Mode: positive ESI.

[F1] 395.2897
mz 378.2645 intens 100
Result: Ion formula probably C23H35N6+. A better scan would help confirm this. Estimated probability 0.75. tR 7.2 min.
Peak formulas, by exact mass: m/z 378.2645 C23H32N5+ loss of NH3

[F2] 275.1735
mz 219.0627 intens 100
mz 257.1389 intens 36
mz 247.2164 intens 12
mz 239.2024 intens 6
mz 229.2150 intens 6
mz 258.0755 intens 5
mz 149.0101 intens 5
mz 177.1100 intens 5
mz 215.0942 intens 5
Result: Ion formula probably C16H23N2O2+. This ion alone may not settle the call. Much of the strong signal is not assigned to this ion. tR 8.0 min.

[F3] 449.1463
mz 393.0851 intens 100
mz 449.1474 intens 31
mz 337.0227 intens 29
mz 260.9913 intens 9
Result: Ion formula probably C19H31O8P2+. A better scan would help confirm this. Estimated probability 0.71. tR 6.5 min.
Peak formulas, by exact mass: m/z 260.9913 C5H11O8P2+ | m/z 337.0227 C11H15O8P2+ | m/z 393.0851 C15H23O8P2+ loss of C4H8 | m/z 449.1474 C19H31O8P2+ precursor
Chance of each structure for C19H30O8P2 [M+H]+: CC(C)(C)c1ccc(OP2(=O)OCC3(COP(=O)(O)OC3)CO2)c(C(C)(C)C)c1 (0.32) | none of these (0.68)

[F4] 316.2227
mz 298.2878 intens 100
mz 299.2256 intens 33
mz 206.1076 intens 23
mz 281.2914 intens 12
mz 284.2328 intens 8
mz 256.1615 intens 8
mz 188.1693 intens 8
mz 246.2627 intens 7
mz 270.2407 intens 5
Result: Ion formula probably C18H31NNaO2+. This ion alone may not settle the call. Much of the strong signal is not assigned to this ion. tR 8.5 min.

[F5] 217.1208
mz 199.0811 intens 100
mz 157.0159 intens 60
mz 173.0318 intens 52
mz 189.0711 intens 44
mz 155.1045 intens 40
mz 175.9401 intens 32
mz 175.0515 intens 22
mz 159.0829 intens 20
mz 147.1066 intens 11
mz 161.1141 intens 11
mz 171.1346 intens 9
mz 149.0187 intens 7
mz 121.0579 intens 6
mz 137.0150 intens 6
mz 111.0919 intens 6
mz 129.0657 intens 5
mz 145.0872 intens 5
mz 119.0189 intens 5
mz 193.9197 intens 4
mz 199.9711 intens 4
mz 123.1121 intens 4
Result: Ion formula probably C14H17O2+. A better scan would help confirm this. Much of the strong signal is not assigned to this ion. tR 7.3 min.

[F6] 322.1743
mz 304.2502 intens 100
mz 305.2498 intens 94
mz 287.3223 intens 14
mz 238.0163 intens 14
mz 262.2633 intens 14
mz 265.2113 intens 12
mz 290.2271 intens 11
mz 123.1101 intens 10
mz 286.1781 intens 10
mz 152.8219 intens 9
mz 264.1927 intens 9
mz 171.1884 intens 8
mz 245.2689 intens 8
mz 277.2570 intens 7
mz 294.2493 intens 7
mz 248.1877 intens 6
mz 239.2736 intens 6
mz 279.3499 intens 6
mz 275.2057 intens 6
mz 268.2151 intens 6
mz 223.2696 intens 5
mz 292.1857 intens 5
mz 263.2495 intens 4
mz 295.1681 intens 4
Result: Ion formula probably C16H24N3O4+. A better scan would help confirm this. Much of the strong signal is not assigned to this ion. tR 8.6 min.

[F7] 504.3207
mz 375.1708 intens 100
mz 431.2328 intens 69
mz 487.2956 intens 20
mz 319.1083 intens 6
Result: Ion formula probably C29H47NO4P+. Estimated probability 0.59. tR 7.1 min.
Peak formulas, by exact mass: m/z 319.1083 C17H20O4P+ | m/z 375.1708 C21H28O4P+ | m/z 431.2328 C25H36O4P+ loss of C4H11N | m/z 487.2956 C29H44O4P+ loss of NH3
Chance of each structure for C29H43O4P [M+NH4]+: CC(C)(C)c1cc2c(c(C(C)(C)C)c1)OP(=O)(O)Oc1c(cc(C(C)(C)C)cc1C(C)(C)C)C2 (0.47) | none of these (0.53)

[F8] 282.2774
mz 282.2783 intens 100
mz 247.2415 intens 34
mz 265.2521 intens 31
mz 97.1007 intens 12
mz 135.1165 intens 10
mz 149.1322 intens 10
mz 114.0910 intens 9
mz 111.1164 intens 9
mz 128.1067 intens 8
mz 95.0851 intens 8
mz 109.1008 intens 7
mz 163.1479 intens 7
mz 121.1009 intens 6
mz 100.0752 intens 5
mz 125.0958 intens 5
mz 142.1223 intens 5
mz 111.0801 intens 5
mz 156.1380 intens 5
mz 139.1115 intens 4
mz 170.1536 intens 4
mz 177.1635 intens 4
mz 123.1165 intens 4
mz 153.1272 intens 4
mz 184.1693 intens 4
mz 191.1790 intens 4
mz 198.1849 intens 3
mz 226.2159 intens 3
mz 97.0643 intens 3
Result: A weak lead: FA 18:1 amide, C18H35NO, [M+H]+. Estimated probability 0.61. tR 8.6 min.
Peak formulas, by exact mass: m/z 95.0851 C7H11+ | m/z 97.0643 C6H9O+ | m/z 97.1007 C7H13+ | m/z 100.0752 C5H10NO+ | m/z 109.1008 C8H13+ | m/z 111.0801 C7H11O+ | m/z 111.1164 C8H15+ | m/z 114.0910 C6H12NO+ | m/z 121.1009 C9H13+ | m/z 123.1165 C9H15+ | m/z 125.0958 C8H13O+ | m/z 128.1067 C7H14NO+ | m/z 135.1165 C10H15+ | m/z 139.1115 C9H15O+ | m/z 142.1223 C8H16NO+ | m/z 149.1322 C11H17+ | m/z 153.1272 C10H17O+ | m/z 156.1380 C9H18NO+ | m/z 170.1536 C10H20NO+ | m/z 184.1693 C11H22NO+ loss of C7H14 | m/z 198.1849 C12H24NO+ loss of C6H12 | m/z 226.2159 C14H28NO+ loss of C4H8 | m/z 247.2415 C18H31+ loss of H2O + NH3 | m/z 265.2521 C18H33O+ loss of NH3 | m/z 282.2783 C18H36NO+ precursor

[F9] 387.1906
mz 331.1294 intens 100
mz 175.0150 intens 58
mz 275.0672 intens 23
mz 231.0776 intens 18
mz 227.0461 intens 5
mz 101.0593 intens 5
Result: Mass differences fit C4H8 to 331.1294. Tentative formulas, best first: C19H32O6P+ (100% of fragment height). The first would be C19H31O6P as [M+H]+. If C19H32O6P+: fragments: 331.1294 C15H24O6P+, 275.0672 C11H16O6P+, 231.0776 C10H16O4P+, 227.0461 C10H12O4P+, 175.0150 C6H8O4P+, 101.0593 C5H9O2+. tR 8.4 min.

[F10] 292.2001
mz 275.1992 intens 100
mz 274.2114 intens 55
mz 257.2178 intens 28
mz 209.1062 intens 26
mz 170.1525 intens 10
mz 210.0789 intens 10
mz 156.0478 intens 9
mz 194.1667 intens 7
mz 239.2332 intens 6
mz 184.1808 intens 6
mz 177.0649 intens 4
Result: Ion formula probably C16H26N3O2+. A better scan would help confirm this. Much of the strong signal is not assigned to this ion. tR 7.0 min.

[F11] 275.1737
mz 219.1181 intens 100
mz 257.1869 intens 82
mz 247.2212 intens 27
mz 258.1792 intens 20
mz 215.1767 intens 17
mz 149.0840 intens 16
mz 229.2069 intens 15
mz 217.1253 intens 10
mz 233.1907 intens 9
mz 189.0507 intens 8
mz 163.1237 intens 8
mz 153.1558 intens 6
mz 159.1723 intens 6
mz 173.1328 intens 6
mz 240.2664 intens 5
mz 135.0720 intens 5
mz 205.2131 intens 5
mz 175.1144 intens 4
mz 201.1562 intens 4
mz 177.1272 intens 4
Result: Ion formula probably C16H23N2O2+. Much of the strong signal is not assigned to this ion. tR 7.0 min.

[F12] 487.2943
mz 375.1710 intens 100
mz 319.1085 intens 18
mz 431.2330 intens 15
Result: Tentatively CC(C)(C)c1cc2c(c(C(C)(C)C)c1)OP(=O)(O)Oc1c(cc(C(C)(C)C)cc1C(C)(C)C)C2 (C29H43O4P, [M+H]+). Likely class: Organic phosphoric acids and derivatives. Estimated probability 0.53. tR 7.1 min.
Peak formulas, by exact mass: m/z 319.1085 C17H20O4P+ | m/z 375.1710 C21H28O4P+ | m/z 431.2330 C25H36O4P+ loss of C4H8
Chance of each structure for C29H43O4P [M+H]+: CC(C)(C)c1cc2c(c(C(C)(C)C)c1)OP(=O)(O)Oc1c(cc(C(C)(C)C)cc1C(C)(C)C)C2 (0.53) | CC(C)(C)c1ccc2c(C(C)(C)C)c1Cc1c(C(C)(C)C)ccc(c1C(C)(C)C)OP(=O)(O)O2 (0.04) | COP1(=O)Oc2c(cc(C(C)(C)C)cc2C(C)(C)C)-c2cc(C(C)(C)C)cc(C(C)(C)C)c2O1 (0.04) | CC(C)(C)c1cc2c(c(C(C)(C)C)c1)Cc1c(cc(C(C)(C)C)cc1C(C)(C)C)OP(=O)(O)O2 (0.04) | none of these (0.35)

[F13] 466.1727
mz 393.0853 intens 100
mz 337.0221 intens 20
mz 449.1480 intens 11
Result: Mass differences fit NH3 to 449.1480. tR 6.5 min.

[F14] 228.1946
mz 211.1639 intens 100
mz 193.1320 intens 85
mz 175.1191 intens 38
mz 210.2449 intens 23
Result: Ion formula C13H26NO2+; adduct and structure open. A better scan would help confirm this. Much of the strong signal is not assigned to this ion. tR 6.6 min.

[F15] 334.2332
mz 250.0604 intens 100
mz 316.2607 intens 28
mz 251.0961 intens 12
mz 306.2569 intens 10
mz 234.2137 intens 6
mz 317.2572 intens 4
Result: Ion formula C18H33NNaO3+; adduct and structure open. This ion alone may not settle the call. tR 7.9 min.

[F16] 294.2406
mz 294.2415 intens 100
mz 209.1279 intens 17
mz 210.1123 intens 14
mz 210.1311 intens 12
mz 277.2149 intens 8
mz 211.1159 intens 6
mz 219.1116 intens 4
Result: Ion formula probably C18H32NO2+. A better scan would help confirm this. tR 8.0 min.

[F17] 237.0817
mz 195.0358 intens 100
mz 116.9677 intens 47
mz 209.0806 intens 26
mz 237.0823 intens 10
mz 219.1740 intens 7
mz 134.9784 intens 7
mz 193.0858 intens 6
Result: Reads as calcium adduct ion (CaC8H21O3S+). Estimated probability 0.72. tR 7.7 min.

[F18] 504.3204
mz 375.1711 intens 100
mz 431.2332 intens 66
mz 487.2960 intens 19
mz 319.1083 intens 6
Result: Ion formula probably C29H47NO4P+. Estimated probability 0.59. tR 8.1 min.
Peak formulas, by exact mass: m/z 319.1083 C17H20O4P+ | m/z 375.1711 C21H28O4P+ | m/z 431.2332 C25H36O4P+ loss of C4H11N | m/z 487.2960 C29H44O4P+ loss of NH3
Chance of each structure for C29H43O4P [M+NH4]+: CC(C)(C)c1cc2c(c(C(C)(C)C)c1)OP(=O)(O)Oc1c(cc(C(C)(C)C)cc1C(C)(C)C)C2 (0.47) | none of these (0.53)

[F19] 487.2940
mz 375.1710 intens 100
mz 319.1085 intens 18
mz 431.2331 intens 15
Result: Tentatively CC(C)(C)c1cc2c(c(C(C)(C)C)c1)OP(=O)(O)Oc1c(cc(C(C)(C)C)cc1C(C)(C)C)C2 (C29H43O4P, [M+H]+). Likely class: Organic phosphoric acids and derivatives. Estimated probability 0.54. tR 8.1 min.
Peak formulas, by exact mass: m/z 319.1085 C17H20O4P+ | m/z 375.1710 C21H28O4P+ | m/z 431.2331 C25H36O4P+ loss of C4H8
Chance of each structure for C29H43O4P [M+H]+: CC(C)(C)c1cc2c(c(C(C)(C)C)c1)OP(=O)(O)Oc1c(cc(C(C)(C)C)cc1C(C)(C)C)C2 (0.54) | CC(C)(C)c1ccc2c(C(C)(C)C)c1Cc1c(C(C)(C)C)ccc(c1C(C)(C)C)OP(=O)(O)O2 (0.04) | COP1(=O)Oc2c(cc(C(C)(C)C)cc2C(C)(C)C)-c2cc(C(C)(C)C)cc(C(C)(C)C)c2O1 (0.04) | CC(C)(C)c1cc2c(c(C(C)(C)C)c1)Cc1c(cc(C(C)(C)C)cc1C(C)(C)C)OP(=O)(O)O2 (0.04) | none of these (0.34)

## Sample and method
Organism: Homo sapiens
Acquired on: LTQ Orbitrap Velos
Material: Calu-3 2B4 cells
Treatment: MERS-CoV delta16 mutant infection
Method: lipidomics, positive mode
Time: 3 hours
Study: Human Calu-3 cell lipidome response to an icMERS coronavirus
